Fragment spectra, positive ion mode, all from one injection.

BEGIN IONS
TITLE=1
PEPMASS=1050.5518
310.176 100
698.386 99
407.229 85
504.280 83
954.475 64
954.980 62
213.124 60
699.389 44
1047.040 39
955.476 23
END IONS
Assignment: Unknown. Observed at 4.3 min.

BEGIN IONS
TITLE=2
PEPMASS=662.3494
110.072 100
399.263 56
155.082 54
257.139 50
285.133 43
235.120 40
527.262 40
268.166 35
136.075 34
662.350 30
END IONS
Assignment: No annotation. Observed at 4.3 min.

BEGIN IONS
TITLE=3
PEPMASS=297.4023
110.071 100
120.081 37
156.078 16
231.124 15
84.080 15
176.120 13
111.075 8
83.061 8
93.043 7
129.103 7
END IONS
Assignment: Low-mass fragments fit 84.080 C5H10N+, 83.061 C4H7N2+. Observed at 4.3 min.

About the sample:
Sample origin: Homo sapiens
MS platform: maXis
Material: saliva
Method: Vials
Extract: methanol
Time: time point 8
Treatment: after tooth brushing
Project: SEED - Saliva Metabolomics
Tags: SEED, Saliva
